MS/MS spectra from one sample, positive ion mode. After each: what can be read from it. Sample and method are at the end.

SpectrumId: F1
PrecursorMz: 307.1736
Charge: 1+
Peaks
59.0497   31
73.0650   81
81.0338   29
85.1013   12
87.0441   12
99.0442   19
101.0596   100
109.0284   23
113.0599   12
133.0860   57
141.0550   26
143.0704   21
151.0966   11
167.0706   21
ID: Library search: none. Formula candidates: C14H27O7+ 0.46. Fragments with one fitting formula: 143.0704 C7H11O3+, 133.0860 C6H13O3+, 113.0599 C6H9O2+, 109.0284 C6H5O2+, 101.0596 C5H9O2+, 99.0442 C5H7O2+, 87.0441 C4H7O2+, 85.1013 C6H13+, 81.0338 C5H5O+, 73.0650 C4H9O+, 59.0497 C3H7O+. Commonly read as 133.0860 (polyethylene glycol unit), though other structures fit. Elutes at 374 s.

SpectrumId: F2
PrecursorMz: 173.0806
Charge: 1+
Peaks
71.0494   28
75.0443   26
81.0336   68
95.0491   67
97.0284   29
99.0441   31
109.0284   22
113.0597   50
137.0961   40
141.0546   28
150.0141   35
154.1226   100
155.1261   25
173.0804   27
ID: The ion is C8H13O4+. Confidence 1.00. Elutes at 377 s.
Peak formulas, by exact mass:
  173.0804: precursor
  141.0546: C7H9O3+ (CH4O lost)
  113.0597: C6H9O2+ (C2H4O2 lost)
  109.0284: C6H5O2+ (C2H8O2 lost)
  99.0441: C5H7O2+ (C3H6O2 lost)
  97.0284: C5H5O2+ (C3H8O2 lost)
  95.0491: C6H7O+ (C2H6O3 lost)
  81.0336: C5H5O+ (C3H8O3 lost)
  75.0443: C3H7O2+ (C5H6O2 lost)
  71.0494: C4H7O+ (C4H6O3 lost)

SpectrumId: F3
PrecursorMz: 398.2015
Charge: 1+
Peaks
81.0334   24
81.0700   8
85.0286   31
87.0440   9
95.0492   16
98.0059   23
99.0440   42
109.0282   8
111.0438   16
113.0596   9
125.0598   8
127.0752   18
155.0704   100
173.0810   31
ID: Likely formula C16H28O10 ([M+NH4]+, ion C16H32NO10+). Confidence 0.80. Elutes at 380 s.
Peak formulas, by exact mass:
  173.0810: C8H13O4+
  155.0704: C8H11O3+
  127.0752: C7H11O2+
  125.0598: C7H9O2+
  113.0596: C6H9O2+
  111.0438: C6H7O2+
  109.0282: C6H5O2+
  99.0440: C5H7O2+
  95.0492: C6H7O+
  87.0440: C4H7O2+
  85.0286: C4H5O2+
  81.0700: C6H9+
  81.0334: C5H5O+

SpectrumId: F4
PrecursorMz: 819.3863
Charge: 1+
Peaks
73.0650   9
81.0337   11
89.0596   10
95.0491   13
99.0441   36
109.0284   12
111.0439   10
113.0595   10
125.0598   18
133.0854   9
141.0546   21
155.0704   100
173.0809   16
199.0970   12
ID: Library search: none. Formula: undetermined. Fragments with one fitting formula: 155.0704 C8H11O3+, 141.0546 C7H9O3+, 125.0598 C7H9O2+, 109.0284 C6H5O2+, 99.0441 C5H7O2+, 95.0491 C6H7O+, 89.0596 C4H9O2+, 81.0337 C5H5O+, 73.0650 C4H9O+. Elutes at 375 s.

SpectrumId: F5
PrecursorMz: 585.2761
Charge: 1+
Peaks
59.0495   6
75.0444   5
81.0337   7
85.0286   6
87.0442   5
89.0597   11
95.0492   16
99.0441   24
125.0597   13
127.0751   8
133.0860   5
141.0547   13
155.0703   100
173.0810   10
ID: Ion formula probably C25H45O15+. Confidence 0.77. Elutes at 374 s.
Peak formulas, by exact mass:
  173.0810: C8H13O4+
  155.0703: C8H11O3+
  141.0547: C7H9O3+
  133.0860: C6H13O3+
  127.0751: C7H11O2+
  125.0597: C7H9O2+
  99.0441: C5H7O2+
  95.0492: C6H7O+
  89.0597: C4H9O2+
  87.0442: C4H7O2+
  85.0286: C4H5O2+
  81.0337: C5H5O+
  75.0444: C3H7O2+
  59.0495: C3H7O+

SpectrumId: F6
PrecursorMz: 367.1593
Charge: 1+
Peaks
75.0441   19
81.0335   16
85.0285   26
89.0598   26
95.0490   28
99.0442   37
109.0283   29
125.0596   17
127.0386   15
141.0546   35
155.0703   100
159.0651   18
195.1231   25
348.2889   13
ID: Ion formula probably C15H27O10+. Confidence 0.88. Elutes at 395 s.
Peak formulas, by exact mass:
  195.1231: C8H19O5+ (C7H8O5 lost)
  159.0651: C7H11O4+
  155.0703: C8H11O3+
  141.0546: C7H9O3+
  127.0386: C6H7O3+
  125.0596: C7H9O2+
  109.0283: C6H5O2+
  99.0442: C5H7O2+
  95.0490: C6H7O+
  89.0598: C4H9O2+
  85.0285: C4H5O2+
  81.0335: C5H5O+
  75.0441: C3H7O2+

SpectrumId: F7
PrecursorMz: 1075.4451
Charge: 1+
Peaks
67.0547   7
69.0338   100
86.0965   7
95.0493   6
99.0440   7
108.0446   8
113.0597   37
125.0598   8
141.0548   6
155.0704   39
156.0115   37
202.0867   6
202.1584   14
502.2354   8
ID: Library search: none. Formula: undetermined. Fragments with one fitting formula: 155.0704 C8H11O3+, 141.0548 C7H9O3+, 125.0598 C7H9O2+, 113.0597 C6H9O2+, 108.0446 C6H6NO+, 99.0440 C5H7O2+, 95.0493 C6H7O+, 86.0965 C5H12N+, 69.0338 C4H5O+, 67.0547 C5H7+. Elutes at 371 s.

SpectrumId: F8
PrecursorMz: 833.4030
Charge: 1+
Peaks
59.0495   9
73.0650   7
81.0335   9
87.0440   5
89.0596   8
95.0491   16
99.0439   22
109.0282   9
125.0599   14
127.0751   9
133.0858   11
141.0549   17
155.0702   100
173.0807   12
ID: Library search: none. Formula: undetermined. Fragments with one fitting formula: 155.0702 C8H11O3+, 141.0549 C7H9O3+, 133.0858 C6H13O3+, 125.0599 C7H9O2+, 99.0439 C5H7O2+, 95.0491 C6H7O+, 89.0596 C4H9O2+, 81.0335 C5H5O+, 73.0650 C4H9O+, 59.0495 C3H7O+. Elutes at 390 s.

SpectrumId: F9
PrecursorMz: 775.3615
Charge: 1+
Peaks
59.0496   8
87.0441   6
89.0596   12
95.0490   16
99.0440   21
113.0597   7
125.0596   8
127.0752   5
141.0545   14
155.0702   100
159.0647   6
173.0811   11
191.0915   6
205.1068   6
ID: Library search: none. Formula: undetermined. Fragments with one fitting formula: 155.0702 C8H11O3+, 141.0545 C7H9O3+, 125.0596 C7H9O2+, 113.0597 C6H9O2+, 99.0440 C5H7O2+, 95.0490 C6H7O+, 89.0596 C4H9O2+, 87.0441 C4H7O2+, 59.0496 C3H7O+. Elutes at 386 s.

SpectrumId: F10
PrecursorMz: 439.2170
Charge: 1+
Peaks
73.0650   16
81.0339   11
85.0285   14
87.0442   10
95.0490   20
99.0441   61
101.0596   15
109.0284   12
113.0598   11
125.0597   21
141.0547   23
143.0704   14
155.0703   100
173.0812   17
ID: Ion formula probably C19H35O11+. Confidence 0.81. Elutes at 387 s.
Peak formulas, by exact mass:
  173.0812: C8H13O4+
  155.0703: C8H11O3+
  143.0704: C7H11O3+
  141.0547: C7H9O3+
  125.0597: C7H9O2+
  113.0598: C6H9O2+
  109.0284: C6H5O2+
  101.0596: C5H9O2+
  99.0441: C5H7O2+
  95.0490: C6H7O+
  87.0442: C4H7O2+
  85.0285: C4H5O2+
  81.0339: C5H5O+
  73.0650: C4H9O+

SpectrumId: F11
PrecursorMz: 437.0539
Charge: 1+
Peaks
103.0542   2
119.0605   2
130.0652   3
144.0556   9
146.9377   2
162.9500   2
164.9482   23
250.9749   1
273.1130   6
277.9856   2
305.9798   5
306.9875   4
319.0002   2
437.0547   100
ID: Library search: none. Formula candidates: C12H17N6O8S2+ 0.12. Fragments with one fitting formula: 144.0556 C8H6N3+, 130.0652 C9H8N+, 119.0605 C7H7N2+, 103.0542 C8H7+. Elutes at 367 s.

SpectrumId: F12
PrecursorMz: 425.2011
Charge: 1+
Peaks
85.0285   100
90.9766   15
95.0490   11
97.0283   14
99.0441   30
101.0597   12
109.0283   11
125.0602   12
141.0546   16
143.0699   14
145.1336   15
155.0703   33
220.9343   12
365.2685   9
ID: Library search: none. Formula: undetermined. Fragments with one fitting formula: 155.0703 C8H11O3+, 145.1336 C7H17N2O+, 141.0546 C7H9O3+, 125.0602 C7H9O2+, 109.0283 C6H5O2+, 101.0597 C5H9O2+, 99.0441 C5H7O2+, 97.0283 C5H5O2+, 95.0490 C6H7O+, 85.0285 C4H5O2+. Elutes at 391 s.

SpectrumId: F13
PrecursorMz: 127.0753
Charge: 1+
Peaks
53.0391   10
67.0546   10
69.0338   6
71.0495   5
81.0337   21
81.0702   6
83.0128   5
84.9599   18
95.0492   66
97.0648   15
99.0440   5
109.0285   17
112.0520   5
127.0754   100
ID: Likely formula C7H10O2 ([M+H]+, ion C7H11O2+). Confidence 0.73. Elutes at 376 s.
Peak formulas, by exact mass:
  127.0754: precursor
  99.0440: C5H7O2+ (C2H4 lost)
  97.0648: C6H9O+ (CH2O lost)
  95.0492: C6H7O+ (CH4O lost)
  83.0128: C4H3O2+ (C3H8 lost)
  81.0702: C6H9+ (CH2O2 lost)
  81.0337: C5H5O+ (C2H6O lost)
  71.0495: C4H7O+ (C3H4O lost)
  69.0338: C4H5O+ (C3H6O lost)
  67.0546: C5H7+ (C2H4O2 lost)
  53.0391: C4H5+ (C3H6O2 lost)

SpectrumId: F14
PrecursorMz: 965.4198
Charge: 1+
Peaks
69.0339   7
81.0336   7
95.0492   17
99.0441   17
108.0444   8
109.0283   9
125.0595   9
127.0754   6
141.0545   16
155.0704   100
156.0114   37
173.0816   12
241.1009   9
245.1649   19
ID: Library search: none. Formula: undetermined. Fragments with one fitting formula: 155.0704 C8H11O3+, 127.0754 C7H11O2+, 109.0283 C6H5O2+, 108.0444 C6H6NO+, 99.0441 C5H7O2+, 95.0492 C6H7O+, 81.0336 C5H5O+, 69.0339 C4H5O+. Elutes at 374 s.

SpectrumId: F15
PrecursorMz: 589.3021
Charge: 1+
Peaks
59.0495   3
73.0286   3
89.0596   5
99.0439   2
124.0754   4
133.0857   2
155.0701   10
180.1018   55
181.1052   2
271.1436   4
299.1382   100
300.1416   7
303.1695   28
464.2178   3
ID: Tentatively C=CC1=C(C)C(Cc2[nH]c(Cc3[nH]c(C=C4NC(=O)C(C)=C4CC)c(C)c3CCC(=O)O)c(CCC(=O)O)c2C)NC1=O or a related isomer (C33H40N4O6, [M+H]+). Class: Tetrapyrroles and derivatives. Confidence 0.51. Elutes at 386 s.
Peak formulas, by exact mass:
  303.1695: C17H23N2O3+
  299.1382: C17H19N2O3+
  271.1436: C16H19N2O2+
  180.1018: C10H14NO2+
  155.0701: C8H11O3+
  124.0754: C7H10NO+

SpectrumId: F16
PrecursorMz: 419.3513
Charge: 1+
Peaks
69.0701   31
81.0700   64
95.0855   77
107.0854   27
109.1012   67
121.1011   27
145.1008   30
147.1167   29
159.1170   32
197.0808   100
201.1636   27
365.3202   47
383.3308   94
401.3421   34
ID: The ion is C27H47O3+. Class: Steroids and steroid derivatives. Confidence 1.00. Elutes at 395 s.
Peak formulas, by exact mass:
  401.3421: C27H45O2+ (H2O lost)
  383.3308: C27H43O+ (2 H2O lost)
  365.3202: C27H41+ (3 H2O lost)
  201.1636: C15H21+
  159.1170: C12H15+
  147.1167: C11H15+
  145.1008: C11H13+
  121.1011: C9H13+
  109.1012: C8H13+
  107.0854: C8H11+
  95.0855: C7H11+
  81.0700: C6H9+
  69.0701: C5H9+

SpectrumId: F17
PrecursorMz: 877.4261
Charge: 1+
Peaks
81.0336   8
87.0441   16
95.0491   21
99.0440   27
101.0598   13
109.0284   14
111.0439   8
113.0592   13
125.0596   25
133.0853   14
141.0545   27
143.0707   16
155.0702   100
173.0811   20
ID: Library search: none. Formula: undetermined. Fragments with one fitting formula: 155.0702 C8H11O3+, 143.0707 C7H11O3+, 141.0545 C7H9O3+, 111.0439 C6H7O2+, 109.0284 C6H5O2+, 101.0598 C5H9O2+, 99.0440 C5H7O2+, 95.0491 C6H7O+, 87.0441 C4H7O2+, 81.0336 C5H5O+. Elutes at 380 s.

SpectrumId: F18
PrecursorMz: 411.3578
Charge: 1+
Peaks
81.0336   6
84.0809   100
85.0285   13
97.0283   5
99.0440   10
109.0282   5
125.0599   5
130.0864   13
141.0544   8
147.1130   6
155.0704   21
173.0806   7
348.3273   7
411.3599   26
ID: Tentatively the lipid FA 18:1 amide of lysine (C24H46N2O3, [M+H]+). Confidence 0.64. Elutes at 375 s.
Peak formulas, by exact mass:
  411.3599: precursor
  348.3273: C23H42NO+ (CH5NO2 lost)
  155.0704: C8H11O3+
  147.1130: C6H15N2O2+
  141.0544: C7H9O3+
  130.0864: C6H12NO2+
  125.0599: C7H9O2+
  109.0282: C6H5O2+
  99.0440: C5H7O2+
  97.0283: C5H5O2+
  85.0285: C4H5O2+
  84.0809: C5H10N+
  81.0336: C5H5O+

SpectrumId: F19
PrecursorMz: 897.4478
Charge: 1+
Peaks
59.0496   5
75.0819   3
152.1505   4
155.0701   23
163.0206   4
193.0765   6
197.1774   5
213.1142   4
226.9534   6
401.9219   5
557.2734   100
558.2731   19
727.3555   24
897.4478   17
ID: Tentatively CC(C)c1nc(CN(C)C(=O)NC(C(=O)NC(Cc2ccccc2)CC(O)C(Cc2ccccc2)NC(=O)C(NC(=O)N(C)Cc2csc(C(C)C)n2)C(C)C)C(C)C)cs1 (C46H66N8O5S2, [M+Na]+). This ion alone may not settle the call. Confidence 0.68. Elutes at 397 s.
Peak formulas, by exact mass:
  897.4478: precursor
  59.0496: C3H7O+

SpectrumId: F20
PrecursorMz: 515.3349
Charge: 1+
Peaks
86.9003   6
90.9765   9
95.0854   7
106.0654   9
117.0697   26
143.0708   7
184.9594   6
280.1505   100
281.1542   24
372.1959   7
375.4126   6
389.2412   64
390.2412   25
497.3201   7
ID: The ion is C29H48NaO6+. This scan alone may not settle the call. Much of the strong signal is not assigned to this ion. Elutes at 379 s.

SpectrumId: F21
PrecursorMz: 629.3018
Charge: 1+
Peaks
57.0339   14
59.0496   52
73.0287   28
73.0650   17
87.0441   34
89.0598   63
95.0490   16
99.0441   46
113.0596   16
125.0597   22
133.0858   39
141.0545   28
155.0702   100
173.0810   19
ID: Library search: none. Formula candidates: C27H49O16+ 0.74. The first would be C27H48O16 as [M+H]+. Under C27H49O16+: fragments: 173.0810 C8H13O4+, 155.0702 C8H11O3+, 141.0545 C7H9O3+, 133.0858 C6H13O3+, 125.0597 C7H9O2+, 113.0596 C6H9O2+, 99.0441 C5H7O2+, 95.0490 C6H7O+, 89.0598 C4H9O2+, 87.0441 C4H7O2+, 73.0650 C4H9O+, 73.0287 C3H5O2+, 59.0496 C3H7O+, 57.0339 C3H5O+. Elutes at 380 s.

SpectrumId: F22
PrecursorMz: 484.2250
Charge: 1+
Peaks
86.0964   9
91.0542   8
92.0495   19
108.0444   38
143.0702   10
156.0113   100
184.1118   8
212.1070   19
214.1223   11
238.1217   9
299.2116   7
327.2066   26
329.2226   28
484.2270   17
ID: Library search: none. Formula candidates: C26H34N3O4S+ 0.18. Fragments with one fitting formula: 143.0702 C7H11O3+, 108.0444 C6H6NO+, 92.0495 C6H6N+, 91.0542 C7H7+, 86.0964 C5H12N+. Elutes at 377 s.

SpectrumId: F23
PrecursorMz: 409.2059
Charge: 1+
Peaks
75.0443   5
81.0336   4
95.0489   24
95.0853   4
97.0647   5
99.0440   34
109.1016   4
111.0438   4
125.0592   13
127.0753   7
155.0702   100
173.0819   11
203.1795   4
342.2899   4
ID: Ion formula probably C18H33O10+. Confidence 0.73. Elutes at 390 s.
Chance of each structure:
  4,5-dimethoxy-2-(methoxymethyl)-3,4-dihydro-2H-pyran-3-ol, COCC1OC=C(OC)C(OC)C1O as [2M+H]+, p=0.06
  COCC1OC(OC2C3COC(O3)C(OC)C2OC)C(OC)C(OC)C1OC as [M+H]+, p=0.04
  something else, p=0.90
Peak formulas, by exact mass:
  203.1795: C15H23+
  155.0702: C8H11O3+
  127.0753: C7H11O2+
  125.0592: C7H9O2+
  109.1016: C8H13+
  99.0440: C5H7O2+
  97.0647: C6H9O+
  95.0489: C6H7O+
  81.0336: C5H5O+
  75.0443: C3H7O2+

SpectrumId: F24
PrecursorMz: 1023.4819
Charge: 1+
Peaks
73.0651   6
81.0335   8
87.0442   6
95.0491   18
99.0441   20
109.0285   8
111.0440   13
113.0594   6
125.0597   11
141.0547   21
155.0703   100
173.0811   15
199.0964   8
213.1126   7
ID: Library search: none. Formula: undetermined. Fragments with one fitting formula: 155.0703 C8H11O3+, 141.0547 C7H9O3+, 125.0597 C7H9O2+, 111.0440 C6H7O2+, 109.0285 C6H5O2+, 99.0441 C5H7O2+, 95.0491 C6H7O+, 87.0442 C4H7O2+, 81.0335 C5H5O+, 73.0651 C4H9O+. Elutes at 380 s.

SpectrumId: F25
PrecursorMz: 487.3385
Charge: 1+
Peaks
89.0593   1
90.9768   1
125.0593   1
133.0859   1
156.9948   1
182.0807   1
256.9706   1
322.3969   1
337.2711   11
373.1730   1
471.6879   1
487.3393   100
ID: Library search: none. Formula: undetermined. Fragments with one fitting formula: 133.0859 C6H13O3+, 89.0593 C4H9O2+. Elutes at 379 s.

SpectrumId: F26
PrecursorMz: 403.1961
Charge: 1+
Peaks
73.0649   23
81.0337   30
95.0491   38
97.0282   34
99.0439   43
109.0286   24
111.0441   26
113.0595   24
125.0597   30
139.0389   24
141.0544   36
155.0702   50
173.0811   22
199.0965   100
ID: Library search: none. Formula candidates: C19H31O9+ 0.87. The first would be C19H30O9 as [M+H]+. Under C19H31O9+: main product ions: 199.0965 C10H15O4+, 173.0811 C8H13O4+, 155.0702 C8H11O3+, 141.0544 C7H9O3+, 139.0389 C7H7O3+, 125.0597 C7H9O2+, 113.0595 C6H9O2+, 111.0441 C6H7O2+, 109.0286 C6H5O2+, 99.0439 C5H7O2+, 97.0282 C5H5O2+, 95.0491 C6H7O+, 81.0337 C5H5O+, 73.0649 C4H9O+. Elutes at 378 s.

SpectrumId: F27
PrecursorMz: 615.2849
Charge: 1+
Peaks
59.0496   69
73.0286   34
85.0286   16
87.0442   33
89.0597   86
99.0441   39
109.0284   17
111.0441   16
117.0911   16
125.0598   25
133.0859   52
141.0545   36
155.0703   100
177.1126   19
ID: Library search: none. Formula candidates: C26H47O16+ 0.86. The first would be C26H46O16 as [M+H]+. Under C26H47O16+: fragment formulas: 177.1126 C8H17O4+, 155.0703 C8H11O3+, 141.0545 C7H9O3+, 133.0859 C6H13O3+, 125.0598 C7H9O2+, 117.0911 C6H13O2+, 111.0441 C6H7O2+, 109.0284 C6H5O2+, 99.0441 C5H7O2+, 89.0597 C4H9O2+, 87.0442 C4H7O2+, 85.0286 C4H5O2+, 73.0286 C3H5O2+, 59.0496 C3H7O+. Elutes at 379 s.

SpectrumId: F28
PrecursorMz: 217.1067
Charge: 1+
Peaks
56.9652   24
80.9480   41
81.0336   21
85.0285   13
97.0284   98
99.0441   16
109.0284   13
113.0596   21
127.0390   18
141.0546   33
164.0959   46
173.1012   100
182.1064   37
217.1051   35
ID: The ion is C10H17O5+. This ion alone may not settle the call. Confidence 0.97. Elutes at 382 s.
Peak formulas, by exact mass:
  217.1051: precursor
  141.0546: C7H9O3+ (C3H8O2 lost)
  127.0390: C6H7O3+ (C4H10O2 lost)
  113.0596: C6H9O2+ (C4H8O3 lost)
  109.0284: C6H5O2+ (C4H12O3 lost)
  99.0441: C5H7O2+ (C5H10O3 lost)
  97.0284: C5H5O2+ (C5H12O3 lost)
  85.0285: C4H5O2+ (C6H12O3 lost)
  81.0336: C5H5O+ (C5H12O4 lost)

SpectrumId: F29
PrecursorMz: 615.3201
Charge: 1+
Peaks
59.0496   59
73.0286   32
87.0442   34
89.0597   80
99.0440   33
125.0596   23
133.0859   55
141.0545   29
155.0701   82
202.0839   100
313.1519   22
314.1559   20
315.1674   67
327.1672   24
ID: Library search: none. Formula: undetermined. Fragments with one fitting formula: 141.0545 C7H9O3+, 133.0859 C6H13O3+, 125.0596 C7H9O2+, 99.0440 C5H7O2+, 89.0597 C4H9O2+, 87.0442 C4H7O2+, 73.0286 C3H5O2+, 59.0496 C3H7O+. Commonly read as 133.0859 (polyethylene glycol unit), 89.0597 (polyethylene glycol unit), though other structures fit. Elutes at 391 s.

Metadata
Organism or sample type: Homo sapiens
MS platform: Q Exactive
Preparation in this study: Fecal samples (200 mg in 1 ml) extracted and analysed by C18 reversed-phase UHPLC on a Thermo Q Exactive in positive mode.
Sample metadata: material: stool; method: C18 RP UHPLC positive, Q Exactive; treatment: stored dry (no buffer)
Dataset: Neurogerm Core buffer-stored samples.
Keywords: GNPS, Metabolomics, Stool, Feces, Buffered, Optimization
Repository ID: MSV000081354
